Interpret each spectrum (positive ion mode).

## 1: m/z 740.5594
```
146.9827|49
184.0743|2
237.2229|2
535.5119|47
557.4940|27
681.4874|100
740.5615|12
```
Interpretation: A weak lead: PC O-32:1, C40H80NO7P, [M+Na]+. Estimated probability 0.55. Eluted at 20.4 min.
Assigned peaks: 146.9827 = C2H5NaO4P+; 535.5119 = C35H67O3+; 557.4940 = C35H66NaO3+; 681.4874 = C37H71NaO7P+ (C3H9N lost); 740.5615 = precursor

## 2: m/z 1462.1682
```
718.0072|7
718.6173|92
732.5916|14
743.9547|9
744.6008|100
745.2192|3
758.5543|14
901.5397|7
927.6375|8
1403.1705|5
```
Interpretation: Best ion formula, uncertain: C80H164N2NaO14P2+. This ion alone may not settle the call. Much of the strong signal is not assigned to this ion. Eluted at 21.5 min.

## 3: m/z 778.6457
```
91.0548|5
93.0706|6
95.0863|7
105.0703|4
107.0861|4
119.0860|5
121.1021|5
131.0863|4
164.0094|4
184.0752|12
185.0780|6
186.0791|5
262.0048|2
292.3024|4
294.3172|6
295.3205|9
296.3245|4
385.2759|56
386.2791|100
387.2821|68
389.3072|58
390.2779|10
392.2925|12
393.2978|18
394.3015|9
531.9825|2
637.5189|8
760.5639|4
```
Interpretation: Low-mass fragments fit 119.0860 C9H11+, 95.0863 C7H11+, 93.0706 C7H9+. No confident formula. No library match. Eluted at 21.7 min.

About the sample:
Species: Homo sapiens
MS platform: LTQ Orbitrap Velos
Run details: material: cells; treatment: viral protein orf9b plasmid; strain: HEK293T; time: 48 h
Study: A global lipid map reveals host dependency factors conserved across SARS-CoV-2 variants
